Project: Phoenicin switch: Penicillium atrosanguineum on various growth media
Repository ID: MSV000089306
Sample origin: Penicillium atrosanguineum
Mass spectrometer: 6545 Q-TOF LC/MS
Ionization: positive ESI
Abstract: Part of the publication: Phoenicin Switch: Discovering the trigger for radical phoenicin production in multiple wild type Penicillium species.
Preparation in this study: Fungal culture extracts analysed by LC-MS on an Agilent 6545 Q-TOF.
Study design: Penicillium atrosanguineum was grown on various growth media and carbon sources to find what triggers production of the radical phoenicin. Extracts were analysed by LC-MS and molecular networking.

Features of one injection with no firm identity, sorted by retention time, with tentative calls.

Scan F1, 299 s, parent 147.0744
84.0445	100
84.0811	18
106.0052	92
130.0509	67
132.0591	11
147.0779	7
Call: No annotation.

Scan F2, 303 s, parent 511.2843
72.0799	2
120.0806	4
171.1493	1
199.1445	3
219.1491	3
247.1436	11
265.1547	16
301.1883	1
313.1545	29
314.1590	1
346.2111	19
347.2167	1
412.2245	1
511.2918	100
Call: Candidate ion formulas, none certain: C26H43N2O6S+ 0.18. Low-mass fragments fit 120.0806 C8H10N+, 72.0799 C4H10N+.

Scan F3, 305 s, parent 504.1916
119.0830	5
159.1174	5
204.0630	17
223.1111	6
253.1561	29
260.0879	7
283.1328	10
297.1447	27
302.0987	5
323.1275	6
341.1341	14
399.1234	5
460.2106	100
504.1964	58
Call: Candidate ion formulas, none certain: C22H36NO8P2+ 0.08.

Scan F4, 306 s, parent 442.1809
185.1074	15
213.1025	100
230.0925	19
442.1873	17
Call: Candidate ion formulas, none certain: C19H28N3O9+ 0.29.

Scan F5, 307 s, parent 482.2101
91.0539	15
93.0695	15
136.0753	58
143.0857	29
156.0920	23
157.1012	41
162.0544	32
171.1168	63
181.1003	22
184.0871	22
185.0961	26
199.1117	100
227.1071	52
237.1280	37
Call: Candidate ion formulas, none certain: C34H28NO2+ 0.26. Low-mass fragments fit 171.1168 C13H15+, 157.1012 C12H13+, 143.0857 C11H11+, 93.0695 C7H9+, 91.0539 C7H7+. Commonly read as 91.0539 (benzyl or tropylium), though other structures fit.

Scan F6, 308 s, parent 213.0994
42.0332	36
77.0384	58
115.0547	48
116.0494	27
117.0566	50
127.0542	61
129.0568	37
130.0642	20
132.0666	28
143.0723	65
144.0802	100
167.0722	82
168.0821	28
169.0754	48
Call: Low-mass fragments fit 144.0802 C10H10N+, 130.0642 C9H8N+, 116.0494 C8H6N+, 115.0547 C9H7+, 77.0384 C6H5+, 42.0332 C2H4N+. Commonly read as 130.0642 (indole methylene), though other structures fit.

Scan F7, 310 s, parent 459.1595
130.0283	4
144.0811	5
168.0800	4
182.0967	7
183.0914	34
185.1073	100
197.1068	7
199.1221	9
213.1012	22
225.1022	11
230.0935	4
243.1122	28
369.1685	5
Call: Candidate ion formulas, none certain: C19H27N2O11+ 0.41. Low-mass fragments fit 144.0811 C10H10N+.

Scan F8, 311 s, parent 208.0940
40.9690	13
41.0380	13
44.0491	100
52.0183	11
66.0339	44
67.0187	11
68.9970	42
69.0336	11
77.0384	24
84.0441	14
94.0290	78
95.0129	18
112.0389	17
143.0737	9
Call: Low-mass fragments fit 112.0389 C5H6NO2+, 84.0441 C4H6NO+, 67.0187 C4H3O+, 66.0339 C4H4N+, 52.0183 C3H2N+, 44.0491 C2H6N+, 41.0380 C3H5+.

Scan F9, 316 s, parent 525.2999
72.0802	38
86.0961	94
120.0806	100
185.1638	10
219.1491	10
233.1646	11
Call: Candidate ion formulas, none certain: C23H45N2O11+ 0.18. Low-mass fragments fit 120.0806 C8H10N+, 86.0961 C5H12N+, 72.0802 C4H10N+. Commonly read as 120.0806 (phenylalanine immonium), 86.0961 (leucine or isoleucine immonium), though other structures fit.

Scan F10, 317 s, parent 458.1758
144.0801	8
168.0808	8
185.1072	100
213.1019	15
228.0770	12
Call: Candidate ion formulas, none certain: C19H28N3O10+ 0.36. Low-mass fragments fit 144.0801 C10H10N+.

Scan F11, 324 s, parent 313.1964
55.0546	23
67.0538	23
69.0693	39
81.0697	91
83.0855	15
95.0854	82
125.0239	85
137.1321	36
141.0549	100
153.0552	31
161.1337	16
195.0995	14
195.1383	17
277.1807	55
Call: Low-mass fragments fit 137.1321 C10H17+, 95.0854 C7H11+, 83.0855 C6H11+, 81.0697 C6H9+, 69.0693 C5H9+, 67.0538 C5H7+, 55.0546 C4H7+.

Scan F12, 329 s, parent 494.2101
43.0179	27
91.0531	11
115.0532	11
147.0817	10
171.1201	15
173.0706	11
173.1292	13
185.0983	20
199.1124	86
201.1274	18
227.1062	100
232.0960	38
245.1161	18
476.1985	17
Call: Candidate ion formulas, none certain: C27H32N3O4S+ 0.29. Neutral losses: H2O to 476.1985. Low-mass fragments fit 43.0179 C2H3O+.

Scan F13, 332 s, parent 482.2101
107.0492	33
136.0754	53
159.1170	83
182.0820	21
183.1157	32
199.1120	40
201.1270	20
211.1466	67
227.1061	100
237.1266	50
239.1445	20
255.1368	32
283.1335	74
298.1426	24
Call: Candidate ion formulas, none certain: C26H32N3O4S+ 0.31. Low-mass fragments fit 159.1170 C12H15+.

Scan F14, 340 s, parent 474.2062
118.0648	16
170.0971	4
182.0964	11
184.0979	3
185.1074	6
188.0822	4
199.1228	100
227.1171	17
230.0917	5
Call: Candidate ion formulas, none certain: C20H32N3O10+ 0.16. Low-mass fragments fit 118.0648 C8H8N+.

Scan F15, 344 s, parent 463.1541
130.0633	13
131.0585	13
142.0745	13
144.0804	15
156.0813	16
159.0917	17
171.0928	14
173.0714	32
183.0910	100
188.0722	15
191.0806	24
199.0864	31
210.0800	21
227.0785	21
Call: Low-mass fragments fit 156.0813 C11H10N+, 144.0804 C10H10N+.
